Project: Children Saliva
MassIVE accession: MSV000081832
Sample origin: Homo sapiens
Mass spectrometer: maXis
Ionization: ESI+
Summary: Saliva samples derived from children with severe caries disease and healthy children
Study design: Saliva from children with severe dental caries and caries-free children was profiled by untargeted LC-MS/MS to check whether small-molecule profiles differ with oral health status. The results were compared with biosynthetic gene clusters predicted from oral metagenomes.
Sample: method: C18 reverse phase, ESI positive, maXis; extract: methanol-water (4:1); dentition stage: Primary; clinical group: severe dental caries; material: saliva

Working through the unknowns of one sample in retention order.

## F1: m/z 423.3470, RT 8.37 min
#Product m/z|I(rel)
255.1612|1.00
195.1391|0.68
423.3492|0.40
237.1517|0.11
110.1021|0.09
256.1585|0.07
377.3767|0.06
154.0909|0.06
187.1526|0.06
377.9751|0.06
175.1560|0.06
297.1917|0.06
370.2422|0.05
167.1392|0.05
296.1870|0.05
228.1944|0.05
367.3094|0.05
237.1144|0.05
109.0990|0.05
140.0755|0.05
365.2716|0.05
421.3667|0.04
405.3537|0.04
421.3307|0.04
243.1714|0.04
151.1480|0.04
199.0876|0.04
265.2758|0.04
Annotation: Best ion formula, uncertain: C26H47O4+. A better scan would help confirm this.

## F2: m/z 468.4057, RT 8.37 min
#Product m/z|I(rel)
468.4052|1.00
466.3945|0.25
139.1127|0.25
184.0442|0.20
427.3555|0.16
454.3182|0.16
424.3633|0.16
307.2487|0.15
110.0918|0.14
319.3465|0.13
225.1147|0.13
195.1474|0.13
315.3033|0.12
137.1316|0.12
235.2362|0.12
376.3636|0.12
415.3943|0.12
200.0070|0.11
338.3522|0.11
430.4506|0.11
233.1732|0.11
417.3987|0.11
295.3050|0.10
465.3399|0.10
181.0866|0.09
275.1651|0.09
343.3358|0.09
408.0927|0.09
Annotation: Best ion formula, uncertain: C28H54NO4+. A better scan would help confirm this.

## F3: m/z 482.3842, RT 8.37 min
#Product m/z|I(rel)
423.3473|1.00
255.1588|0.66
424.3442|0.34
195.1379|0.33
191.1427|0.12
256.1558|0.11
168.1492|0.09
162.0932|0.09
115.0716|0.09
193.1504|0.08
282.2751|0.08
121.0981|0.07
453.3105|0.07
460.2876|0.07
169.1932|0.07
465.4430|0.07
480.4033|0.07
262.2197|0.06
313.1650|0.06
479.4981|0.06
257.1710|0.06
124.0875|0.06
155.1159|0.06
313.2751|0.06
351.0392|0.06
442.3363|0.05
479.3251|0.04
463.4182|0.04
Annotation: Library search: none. Candidate ion formulas, none certain: C28H52NO5+ (49% of fragment height). Under C28H52NO5+: fragment formulas: 424.3442 C25H46NO4+, 423.3473 C26H47O4+, 313.2751 C19H37O3+, 256.1558 C13H22NO4+, 255.1588 C14H23O4+, 195.1379 C12H19O2+, 191.1427 C13H19O+.

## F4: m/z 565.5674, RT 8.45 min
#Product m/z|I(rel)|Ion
310.3095|1.00|C20H40NO+
565.5665|0.84|C36H73N2O2+ (precursor)
282.2806|0.73|C18H36NO+
283.2802|0.27|
299.3097|0.21|
327.3401|0.15|
311.3104|0.14|
309.3268|0.14|C20H41N2+
281.2950|0.14|C18H37N2+
193.0179|0.08|
563.4330|0.07|
286.2906|0.05|
328.3392|0.05|
239.2091|0.04|
102.9850|0.04|
501.4004|0.04|
562.5270|0.04|
529.3951|0.04|
563.3796|0.04|
141.0904|0.04|
300.2964|0.04|
299.2426|0.04|
278.1742|0.04|
468.4587|0.03|
123.1075|0.03|
195.1739|0.03|
308.1890|0.03|
219.1807|0.03|
Annotation: [M+H]+ of C36H72N2O2; probably N-[2-(hexadecanoylamino)ethyl]octadecanamide, CCCCCCCCCCCCCCCCCC(=O)NCCNC(=O)CCCCCCCCCCCCCCC or a near isomer. Class: Fatty Acyls. A better scan would help confirm this.
Ranked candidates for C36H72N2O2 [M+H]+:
  N-[2-(hexadecanoylamino)ethyl]octadecanamide, CCCCCCCCCCCCCCCCCC(=O)NCCNC(=O)CCCCCCCCCCCCCCC, p=74%
  other, p=26%

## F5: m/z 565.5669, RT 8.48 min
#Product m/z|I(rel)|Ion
310.3090|1.00|C20H40NO+
282.2788|0.98|C18H36NO+
565.5643|0.84|C36H73N2O2+ (precursor)
309.3258|0.21|C20H41N2+
311.3155|0.17|
327.3316|0.16|
299.3037|0.14|C18H39N2O+
283.2821|0.13|
503.3240|0.11|
525.3098|0.10|
281.2971|0.10|
448.2682|0.08|
447.2653|0.07|
300.3063|0.07|
504.3292|0.06|
563.4531|0.06|
284.2855|0.06|
329.3484|0.04|
251.0410|0.04|
563.3611|0.04|
391.2015|0.03|
526.3111|0.03|
97.1026|0.03|
135.1199|0.03|
469.3350|0.03|
195.1326|0.03|
203.1846|0.03|
549.4100|0.02|
Annotation: [M+H]+ of C36H72N2O2; a weak lead is N-[2-(hexadecanoylamino)ethyl]octadecanamide, CCCCCCCCCCCCCCCCCC(=O)NCCNC(=O)CCCCCCCCCCCCCCC or something close to it. A better scan would help confirm this.
Ranked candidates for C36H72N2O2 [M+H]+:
  N-[2-(hexadecanoylamino)ethyl]octadecanamide, CCCCCCCCCCCCCCCCCC(=O)NCCNC(=O)CCCCCCCCCCCCCCC, p=69%
  other, p=31%

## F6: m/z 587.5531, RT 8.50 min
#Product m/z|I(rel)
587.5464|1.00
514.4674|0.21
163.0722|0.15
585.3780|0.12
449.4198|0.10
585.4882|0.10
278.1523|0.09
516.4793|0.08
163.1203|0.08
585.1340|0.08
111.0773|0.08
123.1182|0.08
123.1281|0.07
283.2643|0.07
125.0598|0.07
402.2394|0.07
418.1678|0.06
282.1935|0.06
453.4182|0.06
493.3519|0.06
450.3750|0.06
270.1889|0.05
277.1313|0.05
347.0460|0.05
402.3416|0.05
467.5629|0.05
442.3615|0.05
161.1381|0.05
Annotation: Best ion formula, uncertain: C36H72N2NaO2+. This ion alone may not settle the call.

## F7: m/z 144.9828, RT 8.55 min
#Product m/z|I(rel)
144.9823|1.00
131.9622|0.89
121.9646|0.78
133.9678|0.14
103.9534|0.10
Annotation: Reads as iron adduct ion (FeC3H7NO2+).

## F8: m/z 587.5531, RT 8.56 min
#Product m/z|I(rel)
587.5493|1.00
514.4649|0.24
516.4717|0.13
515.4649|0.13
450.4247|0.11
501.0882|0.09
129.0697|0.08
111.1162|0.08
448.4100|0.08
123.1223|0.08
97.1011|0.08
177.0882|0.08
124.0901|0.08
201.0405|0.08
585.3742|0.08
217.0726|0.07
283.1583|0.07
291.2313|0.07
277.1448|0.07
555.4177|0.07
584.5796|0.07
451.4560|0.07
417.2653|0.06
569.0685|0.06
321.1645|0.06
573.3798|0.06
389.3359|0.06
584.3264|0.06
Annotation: Best ion formula, uncertain: C36H72N2NaO2+. This ion alone may not settle the call.

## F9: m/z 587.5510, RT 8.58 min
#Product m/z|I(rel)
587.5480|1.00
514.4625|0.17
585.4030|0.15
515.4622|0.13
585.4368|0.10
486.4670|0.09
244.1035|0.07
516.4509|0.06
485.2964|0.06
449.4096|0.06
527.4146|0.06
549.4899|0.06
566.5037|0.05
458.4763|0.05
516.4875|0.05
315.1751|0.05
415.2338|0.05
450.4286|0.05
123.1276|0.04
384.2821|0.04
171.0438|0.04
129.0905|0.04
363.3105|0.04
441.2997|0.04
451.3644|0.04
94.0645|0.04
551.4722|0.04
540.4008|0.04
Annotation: Composition C36H72N2NaO2+; not identified further. This ion alone may not settle the call.

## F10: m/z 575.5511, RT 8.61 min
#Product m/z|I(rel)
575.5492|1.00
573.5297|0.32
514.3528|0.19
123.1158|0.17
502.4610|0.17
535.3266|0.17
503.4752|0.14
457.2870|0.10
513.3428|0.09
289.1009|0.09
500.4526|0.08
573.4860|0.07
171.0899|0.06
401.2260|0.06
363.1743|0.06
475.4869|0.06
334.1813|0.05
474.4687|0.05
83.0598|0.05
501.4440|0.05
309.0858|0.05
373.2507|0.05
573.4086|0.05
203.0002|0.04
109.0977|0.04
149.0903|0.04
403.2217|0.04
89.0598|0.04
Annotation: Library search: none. No formula scored well. By mass alone: 89.0598 C4H9O2+, 83.0598 C4H7N2+.

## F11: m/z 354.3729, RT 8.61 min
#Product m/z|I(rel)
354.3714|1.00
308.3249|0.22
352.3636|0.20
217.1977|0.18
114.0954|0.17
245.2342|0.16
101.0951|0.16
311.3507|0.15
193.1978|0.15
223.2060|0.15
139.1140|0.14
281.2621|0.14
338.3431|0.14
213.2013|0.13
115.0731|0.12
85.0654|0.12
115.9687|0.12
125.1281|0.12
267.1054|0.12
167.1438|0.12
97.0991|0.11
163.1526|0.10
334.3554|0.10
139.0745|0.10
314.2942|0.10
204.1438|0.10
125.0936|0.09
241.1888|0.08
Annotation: Best ion formula, uncertain: C23H48NO+. A better scan would help confirm this. Much of the strong signal is not assigned to this ion.

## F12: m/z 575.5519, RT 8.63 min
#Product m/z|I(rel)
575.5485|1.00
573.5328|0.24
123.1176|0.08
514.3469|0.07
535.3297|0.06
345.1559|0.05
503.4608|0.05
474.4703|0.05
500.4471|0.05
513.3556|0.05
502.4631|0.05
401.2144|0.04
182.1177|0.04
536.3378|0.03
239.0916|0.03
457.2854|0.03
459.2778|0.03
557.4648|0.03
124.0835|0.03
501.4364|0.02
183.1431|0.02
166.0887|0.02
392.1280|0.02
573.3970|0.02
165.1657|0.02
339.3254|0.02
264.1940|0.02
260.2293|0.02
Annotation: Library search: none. No formula scored well. By mass alone: 123.1176 C9H15+.

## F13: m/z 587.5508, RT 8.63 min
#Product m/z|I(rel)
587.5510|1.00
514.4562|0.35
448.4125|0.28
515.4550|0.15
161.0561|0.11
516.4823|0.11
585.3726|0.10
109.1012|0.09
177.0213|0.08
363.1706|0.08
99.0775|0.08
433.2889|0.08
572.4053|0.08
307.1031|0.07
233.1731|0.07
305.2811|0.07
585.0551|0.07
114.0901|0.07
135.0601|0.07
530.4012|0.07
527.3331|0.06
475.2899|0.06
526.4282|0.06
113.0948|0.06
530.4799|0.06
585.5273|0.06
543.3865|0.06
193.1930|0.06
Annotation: Composition C36H72N2NaO2+; not identified further. This ion alone may not settle the call.

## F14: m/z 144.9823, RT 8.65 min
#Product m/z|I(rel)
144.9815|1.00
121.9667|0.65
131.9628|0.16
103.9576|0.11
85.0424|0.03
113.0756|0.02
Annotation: Reads as iron adduct ion (FeC3H7NO2+).

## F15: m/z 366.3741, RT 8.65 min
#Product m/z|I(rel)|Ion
366.3727|1.00|C24H48NO+ (precursor)
284.2938|0.54|C18H38NO+
285.3021|0.10|
97.0966|0.02|
111.1148|0.02|
239.1949|0.02|
325.3249|0.02|
182.1515|0.02|
177.1635|0.02|
347.3834|0.02|
213.1817|0.01|
285.2677|0.01|
144.0997|0.01|
241.2240|0.01|
271.2501|0.01|
163.1430|0.01|
306.2769|0.01|
241.1901|0.01|
275.9047|0.01|
185.1309|0.01|
283.1448|0.01|
Annotation: [M+H]+ of C24H47NO; probably N-cyclohexyloctadecanamide, CCCCCCCCCCCCCCCCCC(=O)NC1CCCCC1 or a near isomer. A better scan would help confirm this.
Ranked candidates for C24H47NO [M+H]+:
  N-cyclohexyloctadecanamide, CCCCCCCCCCCCCCCCCC(=O)NC1CCCCC1, p=73%
  other, p=27%

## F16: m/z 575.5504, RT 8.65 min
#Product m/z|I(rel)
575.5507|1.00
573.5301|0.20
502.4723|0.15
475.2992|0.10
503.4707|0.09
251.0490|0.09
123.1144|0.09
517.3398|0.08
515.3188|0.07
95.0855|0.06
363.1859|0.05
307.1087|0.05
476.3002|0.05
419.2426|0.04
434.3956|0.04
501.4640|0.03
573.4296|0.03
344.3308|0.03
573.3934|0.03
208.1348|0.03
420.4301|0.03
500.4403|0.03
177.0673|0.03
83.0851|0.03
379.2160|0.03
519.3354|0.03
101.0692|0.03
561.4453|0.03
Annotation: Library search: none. No formula scored well. By mass alone: 95.0855 C7H11+, 83.0851 C6H11+.

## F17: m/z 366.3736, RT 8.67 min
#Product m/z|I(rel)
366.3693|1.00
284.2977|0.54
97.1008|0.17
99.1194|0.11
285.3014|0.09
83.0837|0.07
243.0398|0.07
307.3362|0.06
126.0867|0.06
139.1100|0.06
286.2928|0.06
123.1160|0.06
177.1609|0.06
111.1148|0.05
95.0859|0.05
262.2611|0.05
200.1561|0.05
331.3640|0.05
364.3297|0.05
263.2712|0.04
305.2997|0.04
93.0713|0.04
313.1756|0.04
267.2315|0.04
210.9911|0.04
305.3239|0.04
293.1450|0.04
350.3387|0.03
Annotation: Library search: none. No formula scored well. By mass alone: 123.1160 C9H15+, 97.1008 C7H13+, 95.0859 C7H11+.

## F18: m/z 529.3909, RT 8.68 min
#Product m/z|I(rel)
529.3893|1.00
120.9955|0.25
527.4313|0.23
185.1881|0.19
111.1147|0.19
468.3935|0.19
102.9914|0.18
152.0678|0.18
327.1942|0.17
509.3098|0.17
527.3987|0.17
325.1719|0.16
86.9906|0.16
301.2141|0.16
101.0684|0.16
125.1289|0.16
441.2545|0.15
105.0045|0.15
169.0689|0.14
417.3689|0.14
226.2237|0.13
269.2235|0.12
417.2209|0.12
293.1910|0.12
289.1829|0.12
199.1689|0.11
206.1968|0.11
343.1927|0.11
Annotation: Best ion formula, uncertain: C33H53O5+. Much of the strong signal is not assigned to this ion.

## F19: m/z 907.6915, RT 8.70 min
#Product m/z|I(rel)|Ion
601.4882|1.00|
433.2990|0.62|
602.4872|0.50|C34H69NO5P+
475.3981|0.19|
307.2090|0.15|
603.4954|0.15|
179.0021|0.14|
747.5689|0.14|
745.5792|0.14|C49H77O5+
746.5767|0.11|
194.9980|0.11|
434.3027|0.11|
889.6768|0.10|C52H94N2O7P+
748.5714|0.10|
263.0916|0.08|C14H15O5+
249.0768|0.07|
435.3007|0.07|
239.1066|0.07|C16H15O2+
578.4044|0.07|
192.9872|0.07|
890.6700|0.07|
577.3491|0.07|
199.1863|0.06|
325.0545|0.06|
239.0038|0.06|
579.3828|0.06|C33H56O6P+
497.3184|0.06|
167.9765|0.06|
Annotation: Best ion formula, uncertain: C52H96N2O8P+.
